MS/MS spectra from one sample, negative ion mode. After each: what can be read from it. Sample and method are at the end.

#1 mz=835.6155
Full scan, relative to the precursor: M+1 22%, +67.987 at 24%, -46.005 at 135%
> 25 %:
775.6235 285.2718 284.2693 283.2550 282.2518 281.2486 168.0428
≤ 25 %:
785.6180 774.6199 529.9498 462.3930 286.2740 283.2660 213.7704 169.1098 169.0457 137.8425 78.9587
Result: Best ion formula, uncertain: C44H88N2O10P-. Another ion of the same compound would help confirm this. Eluted at 12.7 min. Collision energy 30.

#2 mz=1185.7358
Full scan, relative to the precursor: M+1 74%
> 25 %:
279.2329 [C18H31O2-] 152.9957 [C3H6O5P-]
≤ 25 %:
883.7272 829.6799 701.5192 695.4646 609.1929 572.1718 488.2804 459.9835 433.2354 [C21H38O7P-] 415.2259 279.2057 171.0056 [C3H8O6P-] 141.9005 108.0898 93.9391 78.9586 [O3P-]
Result: C63H111O16P2-; most likely C63H112O16P2 as [M-H]-. No structure assigned. Likely class: Glycerophospholipids. Confidence 0.73. Eluted at 12.6 min. Collision energy 30.
Candidates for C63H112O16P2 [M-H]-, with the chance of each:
  CCCCCC=CCC=CCCCCCCCC(=O)OCC(O)COP(=O)(O)OCC(O)COP(=O)(O)OCC(COC(=O)CCCCCCCC=CCC=CCCCCC)OC(=O)CCCCCCCC=CCC=CCCCCC, p=0.43
  1,2,2'-trilinoleoyl-,1'-monolysocardiolipin, CCCCCC=CCC=CCCCCCCCC(=O)OCC(COP(=O)(O)OCC(O)COP(=O)(O)OCC(CO)OC(=O)CCCCCCCC=CCC=CCCCCC)OC(=O)CCCCCCCC=CCC=CCCCCC, p=0.15
  none of these, p=0.42

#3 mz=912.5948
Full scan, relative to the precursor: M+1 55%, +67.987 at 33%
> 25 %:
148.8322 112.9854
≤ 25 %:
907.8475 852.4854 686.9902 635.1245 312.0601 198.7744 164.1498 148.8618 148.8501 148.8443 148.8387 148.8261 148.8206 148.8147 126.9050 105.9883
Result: Best ion formula, uncertain: C47H88NNaO12P-. Another ion of the same compound would help confirm this. Some main peaks are unassigned, so the spectrum may be mixed. Eluted at 12.6 min. Collision energy 30.

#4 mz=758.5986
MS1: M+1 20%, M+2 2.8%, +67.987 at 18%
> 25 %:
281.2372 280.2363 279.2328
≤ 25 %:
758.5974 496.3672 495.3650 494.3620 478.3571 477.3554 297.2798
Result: The ion is C43H83NO7P-. Likely class: Glycerophospholipids. What was isolated is the M+2 isotope of that ion. Confidence 0.92. Eluted at 12.6 min. Collision energy 30.

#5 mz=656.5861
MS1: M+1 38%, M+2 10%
> 25 %:
610.5775 [C38H76NO4- loss of CH2O2]
≤ 25 %:
592.5662 578.5507 380.3531 [C24H46NO2-] 355.3213 309.3163 272.2596 [C16H34NO2-] 240.2330
Result: Likely the lipid Cer 38:0;O3 (C38H77NO4, [M+HCOO]-). Confidence 0.83. Eluted at 12.6 min. Collision energy 30.

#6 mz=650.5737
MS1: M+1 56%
> 25 %:
604.5697 [C39H74NO3- loss of CH2O2] 574.5569 [C38H72NO2- loss of C2H4O3] 352.3589 [C23H46NO-] 148.8385 148.8281 148.8191
≤ 25 %:
366.3752 [C24H48NO-] 178.0924 148.8571 148.8480 148.8097 126.1350 126.1295 [C8H16N-]
Result: Best ion formula, uncertain: C40H76NO5-. This scan alone may not settle the call. Confidence 0.81. Eluted at 12.7 min. Collision energy 30.

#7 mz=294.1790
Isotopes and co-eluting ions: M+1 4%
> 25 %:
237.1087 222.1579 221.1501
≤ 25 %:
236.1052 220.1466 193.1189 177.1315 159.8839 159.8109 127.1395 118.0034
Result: The ion is C17H25O4-. What was isolated is the M+1 isotope of that ion. Eluted at 12.6 min. Collision energy 30.

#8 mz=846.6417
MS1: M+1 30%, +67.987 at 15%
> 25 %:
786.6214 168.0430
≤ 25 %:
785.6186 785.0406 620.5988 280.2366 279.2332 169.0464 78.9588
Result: A weak lead: SM 40:2;O3, C45H89N2O7P, [M+HCOO]-. What was isolated is the M+1 isotope of that ion. Confidence 0.78. Eluted at 12.7 min. Collision energy 30.

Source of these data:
Species: Helicoverpa armigera
Acquired on: Thermo Fusion Tribrid Orbitrap
Run details: treatment: artificial diet with rCanPI-7 protease inhibitor; material: whole larvae; time: early response (0.5-6 h); method: negative mode; medium: artificial diet; sample source: Early
Study: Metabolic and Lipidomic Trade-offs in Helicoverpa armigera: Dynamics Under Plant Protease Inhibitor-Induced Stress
